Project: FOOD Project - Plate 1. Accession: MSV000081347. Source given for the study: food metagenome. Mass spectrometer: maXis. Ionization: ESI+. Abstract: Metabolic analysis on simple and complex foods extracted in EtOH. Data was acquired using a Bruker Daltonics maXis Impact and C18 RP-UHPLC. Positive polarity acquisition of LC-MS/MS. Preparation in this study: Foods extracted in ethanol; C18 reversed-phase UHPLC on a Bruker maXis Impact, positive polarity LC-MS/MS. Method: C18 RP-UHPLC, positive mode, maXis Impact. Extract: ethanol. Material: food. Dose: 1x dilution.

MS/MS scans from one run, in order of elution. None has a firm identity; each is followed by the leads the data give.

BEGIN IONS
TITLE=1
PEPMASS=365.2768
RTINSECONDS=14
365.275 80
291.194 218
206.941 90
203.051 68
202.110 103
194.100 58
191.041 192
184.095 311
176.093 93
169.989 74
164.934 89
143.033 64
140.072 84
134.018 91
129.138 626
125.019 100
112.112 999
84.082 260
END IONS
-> By mass alone: 140.072 C7H10NO2+, 129.138 C7H17N2+, 112.112 C7H14N+, 84.082 C5H10N+.

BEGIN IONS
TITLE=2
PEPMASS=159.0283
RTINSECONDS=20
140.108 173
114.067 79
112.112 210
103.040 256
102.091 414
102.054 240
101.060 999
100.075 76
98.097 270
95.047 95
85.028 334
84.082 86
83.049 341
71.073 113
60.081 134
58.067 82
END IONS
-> Mass differences fit C2H2O3 to 85.028. By mass alone: 103.040 C4H7O3+, 85.028 C4H5O2+.

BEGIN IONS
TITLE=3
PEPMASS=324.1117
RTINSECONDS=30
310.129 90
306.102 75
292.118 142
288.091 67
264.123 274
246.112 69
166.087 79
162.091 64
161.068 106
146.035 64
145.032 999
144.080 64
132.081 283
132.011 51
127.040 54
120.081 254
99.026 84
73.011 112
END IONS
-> Tentative composition C12H22NO7S+. Confidence 0.69.
Chance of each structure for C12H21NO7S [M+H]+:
C=CCSCC(NCC(=O)C(O)C(O)C(O)CO)C(=O)O 41%
C=CCSCC(NCC1(O)OCC(O)C(O)C1O)C(=O)O 8%
C=CCSCC(NC1(CO)OC(CO)C(O)C1O)C(=O)O 3%
not listed 48%
Peak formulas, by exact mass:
73.011 = C3H5S+
99.026 = C5H7S+
120.081 = C8H10N+
127.040 = C6H7O3+ (loss of C6H15NO4S)
132.011 = C4H6NO2S+ (loss of C8H16O5)
132.081 = C9H10N+ (loss of C3H12O7S)
144.080 = C10H10N+ (loss of C2H12O7S)
145.032 = C6H9O2S+ (loss of C6H13NO5)
162.091 = C10H12NO+ (loss of C2H10O6S)
166.087 = C9H12NO2+ (loss of C3H10O5S)
288.091 = C12H18NO5S+ (loss of 2 H2O)
306.102 = C12H20NO6S+ (loss of H2O)

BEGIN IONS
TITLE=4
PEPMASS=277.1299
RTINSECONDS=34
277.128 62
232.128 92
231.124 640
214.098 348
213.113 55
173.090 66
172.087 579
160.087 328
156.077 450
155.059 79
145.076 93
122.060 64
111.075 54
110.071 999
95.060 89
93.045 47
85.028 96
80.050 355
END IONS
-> Likely O=C(CCn1cccc1)NC(Cc1cnc[nH]1)C(=O)O (C13H16N4O3, [M+H]+). Class: Carboxylic acids and derivatives. Confidence 0.75.
Chance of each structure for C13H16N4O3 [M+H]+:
O=C(CCn1cccc1)NC(Cc1cnc[nH]1)C(=O)O 75%
not listed 25%
Peak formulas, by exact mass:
80.050 = C5H6N+ (loss of C8H11N3O3)
85.028 = C4H5O2+ (loss of C9H12N4O)
93.045 = C5H5N2+ (loss of C8H12N2O3)
95.060 = C5H7N2+ (loss of C8H10N2O3)
110.071 = C5H8N3+ histidine immonium
122.060 = C7H8NO+ (loss of C6H9N3O2)
145.076 = C9H9N2+ (loss of C4H8N2O3)
156.077 = C6H10N3O2+ (loss of C7H7NO)
160.087 = C9H10N3+ (loss of C4H7NO3)
172.087 = C10H10N3+ (loss of C3H7NO3)
213.113 = C12H13N4+ (loss of CH2O2 + H2O)
214.098 = C12H12N3O+ (loss of CH5NO2)
231.124 = C12H15N4O+ (loss of CH2O2)
277.128 = precursor

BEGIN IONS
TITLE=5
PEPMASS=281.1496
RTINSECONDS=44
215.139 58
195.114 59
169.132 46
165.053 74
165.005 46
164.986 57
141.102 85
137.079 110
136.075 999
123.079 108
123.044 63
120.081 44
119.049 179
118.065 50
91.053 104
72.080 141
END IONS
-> Composition C14H21N2O4+; not identified further. A better scan would help confirm this.

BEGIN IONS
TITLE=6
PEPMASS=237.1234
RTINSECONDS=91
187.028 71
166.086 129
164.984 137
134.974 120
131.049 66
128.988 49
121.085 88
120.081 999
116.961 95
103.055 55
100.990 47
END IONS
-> Tentative composition C12H17N2O3+. This spectrum alone may not be enough to confirm it. Confidence 0.60.
Peak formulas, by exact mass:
103.055 = C8H7+ (loss of C4H10N2O3)
120.081 = C8H10N+ (loss of C4H7NO3)
131.049 = C9H7O+ (loss of C3H10N2O2)
166.086 = C9H12NO2+ (loss of C3H5NO)

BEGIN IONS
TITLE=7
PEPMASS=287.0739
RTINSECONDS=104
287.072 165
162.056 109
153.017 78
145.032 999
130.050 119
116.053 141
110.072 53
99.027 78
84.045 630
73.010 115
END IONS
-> Ranked ion formulas (unconfirmed): C11H16ClN4OS+, score 0.10. By mass alone: 130.050 C5H8NO3+, 84.045 C4H6NO+.

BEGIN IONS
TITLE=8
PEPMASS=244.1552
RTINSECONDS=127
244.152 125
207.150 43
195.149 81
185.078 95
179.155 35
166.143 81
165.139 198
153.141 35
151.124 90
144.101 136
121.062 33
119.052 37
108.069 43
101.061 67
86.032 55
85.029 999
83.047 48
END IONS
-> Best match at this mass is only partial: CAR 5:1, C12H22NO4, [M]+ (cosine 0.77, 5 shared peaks). Ranked ion formulas (unconfirmed): C12H22NO4+, score 0.17. By mass alone: 165.139 C10H17N2+, 151.124 C9H15N2+, 85.029 C4H5O2+.

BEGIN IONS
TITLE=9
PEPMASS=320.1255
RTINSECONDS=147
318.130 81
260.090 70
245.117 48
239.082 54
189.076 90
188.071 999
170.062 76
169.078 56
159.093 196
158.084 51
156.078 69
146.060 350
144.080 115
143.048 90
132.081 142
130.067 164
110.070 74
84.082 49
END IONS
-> Tentatively aspartyltryptophan, NC(CC(=O)O)C(=O)NC(Cc1c[nH]c2ccccc12)C(=O)O or a related isomer (C15H17N3O5, [M+H]+). Confidence 0.60.
Chance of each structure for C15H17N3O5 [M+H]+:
aspartyltryptophan, NC(CC(=O)O)C(=O)NC(Cc1c[nH]c2ccccc12)C(=O)O 60%
NC(CC(=O)NC(Cc1c[nH]c2ccccc12)C(=O)O)C(=O)O 4%
not listed 36%
Peak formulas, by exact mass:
132.081 = C9H10N+ (loss of C6H8N2O5)
144.080 = C10H10N+ (loss of C5H8N2O5)
146.060 = C9H8NO+ (loss of C6H10N2O4)
156.078 = C6H10N3O2+ (loss of C9H8O3)
159.093 = C10H11N2+ (loss of C5H7NO5)
188.071 = C11H10NO2+ (loss of C4H8N2O3)
239.082 = C14H11N2O2+ (loss of CH7NO3)

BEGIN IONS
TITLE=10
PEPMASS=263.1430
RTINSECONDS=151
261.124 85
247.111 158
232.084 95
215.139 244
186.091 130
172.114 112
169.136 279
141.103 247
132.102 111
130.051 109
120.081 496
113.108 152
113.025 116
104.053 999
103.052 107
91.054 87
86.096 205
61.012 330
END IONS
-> Likely Met-Leu, CSCCC(N)C(=O)NC(CC(C)C)C(=O)O or a close isomer (C11H22N2O3S, [M+H]+). Confidence 0.78.
Chance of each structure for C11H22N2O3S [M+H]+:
methionylisoleucine, CCC(C)C(NC(=O)C(N)CCSC)C(=O)O 30%
Met-Leu, CSCCC(N)C(=O)NC(CC(C)C)C(=O)O 9%
not listed 61%
Peak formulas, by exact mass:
86.096 = C5H12N+ (loss of C6H11NO3S)
91.054 = C7H7+ (loss of C4H16N2O3S)
104.053 = C4H10NS+ (loss of C7H13NO3)
113.025 = C5H5O3+ (loss of C6H18N2S)
113.108 = C6H13N2+ (loss of C5H10O3S)
120.081 = C8H10N+ (loss of C3H13NO3S)
130.051 = C5H8NO3+ (loss of C6H15NS)
132.102 = C6H14NO2+ (loss of C5H9NOS)
141.103 = C7H13N2O+ (loss of C4H10O2S)
215.139 = C10H19N2O3+ (loss of CH4S)
247.111 = C10H19N2O3S+ (loss of CH4)

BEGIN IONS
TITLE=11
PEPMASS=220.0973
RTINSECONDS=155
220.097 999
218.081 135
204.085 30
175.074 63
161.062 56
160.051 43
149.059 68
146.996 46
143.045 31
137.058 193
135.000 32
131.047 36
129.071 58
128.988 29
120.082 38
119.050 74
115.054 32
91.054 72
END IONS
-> Composition C12H14NO3+; not identified further.

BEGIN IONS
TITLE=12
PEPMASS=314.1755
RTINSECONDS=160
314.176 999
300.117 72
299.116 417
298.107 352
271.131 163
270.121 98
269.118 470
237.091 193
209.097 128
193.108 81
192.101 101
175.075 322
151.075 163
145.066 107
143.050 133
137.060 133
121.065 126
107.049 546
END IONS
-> Likely formula C19H24NO3 ([M]+, ion C19H24NO3+). Confidence 0.87.
Peak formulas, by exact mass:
107.049 = C7H7O+
121.065 = C8H9O+ (loss of C11H15NO2)
137.060 = C8H9O2+ (loss of C11H15NO)
143.050 = C10H7O+ (loss of C9H17NO2)
145.066 = C10H9O+ (loss of C9H15NO2)
151.075 = C9H11O2+ (loss of C10H13NO)
175.075 = C11H11O2+ (loss of C8H13NO)
209.097 = C15H13O+ (loss of C4H11NO2)
237.091 = C16H13O2+ (loss of C3H11NO)
269.118 = C17H17O3+ (loss of C2H7N)
314.176 = precursor

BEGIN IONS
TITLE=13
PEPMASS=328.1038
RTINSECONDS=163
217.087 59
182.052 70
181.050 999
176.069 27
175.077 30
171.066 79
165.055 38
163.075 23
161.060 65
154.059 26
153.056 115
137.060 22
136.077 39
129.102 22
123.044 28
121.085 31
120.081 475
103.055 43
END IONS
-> Tentative composition C14H18NO8+. Confidence 0.79.
Peak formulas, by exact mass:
103.055 = C8H7+
120.081 = C8H10N+
161.060 = C10H9O2+ (loss of C4H9NO6)
171.066 = C8H11O4+ (loss of C6H7NO4)
181.050 = C9H9O4+ (loss of C5H9NO4)
217.087 = C13H13O3+ (loss of CH5NO5)

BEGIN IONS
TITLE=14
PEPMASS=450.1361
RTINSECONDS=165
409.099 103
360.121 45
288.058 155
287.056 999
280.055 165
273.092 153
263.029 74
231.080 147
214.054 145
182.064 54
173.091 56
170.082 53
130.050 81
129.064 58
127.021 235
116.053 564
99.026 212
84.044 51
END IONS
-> Tentatively CC=CSCC(NC(=O)CCC(N)C(=O)O)C(=O)NC(CS(=O)C=CC)C(=O)O or a related isomer (C17H27N3O7S2, [M+H]+). Confidence 0.50.
Peak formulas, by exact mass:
84.044 = C4H6NO+
99.026 = C5H7S+
116.053 = C5H10NS+
127.021 = C6H7OS+
130.050 = C5H8NO3+
170.082 = C8H12NO3+
182.064 = C9H12NOS+
214.054 = C9H12NO3S+
273.092 = C11H17N2O4S+ (loss of C6H11NO3S)
287.056 = C16H15OS2+ (loss of CH13N3O6)
360.121 = C14H22N3O6S+ (loss of C3H6OS)
409.099 = C14H23N3O7S2+•

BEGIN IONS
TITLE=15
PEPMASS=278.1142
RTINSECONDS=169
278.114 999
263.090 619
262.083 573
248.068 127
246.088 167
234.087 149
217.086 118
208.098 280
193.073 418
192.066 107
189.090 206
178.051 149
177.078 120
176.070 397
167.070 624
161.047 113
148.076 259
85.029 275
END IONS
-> [M+H]+ of C13H15N3O4; best candidate, uncertain: COc1cc(C=C2C(=O)NC(=N)N2C)cc(OC)c1O. Confidence 0.52.
Chance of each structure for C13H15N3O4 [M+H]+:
COc1cc(C=C2C(=O)NC(=N)N2C)cc(OC)c1O 52%
not listed 48%
Peak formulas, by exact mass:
85.029 = C4H5O2+ (loss of C9H11N3O2)
148.076 = C9H10NO+ (loss of C4H6N2O3)
161.047 = C9H7NO2+•
167.070 = C9H11O3+ (loss of C4H5N3O)
176.070 = C10H10NO2+ (loss of C3H6N2O2)
178.051 = C9H8NO3+ (loss of C4H8N2O)
189.090 = C10H11N3O+•
192.066 = C10H10NO3+ (loss of C3H6N2O)
193.073 = C10H11NO3+•
208.098 = C11H14NO3+ (loss of C2H2N2O)
234.087 = C11H12N3O3+ (loss of C2H4O)
246.088 = C12H12N3O3+ (loss of CH4O)
248.068 = C11H10N3O4+ (loss of C2H6)
262.083 = C12H12N3O4+ (loss of CH4)
263.090 = C12H13N3O4+•
278.114 = precursor
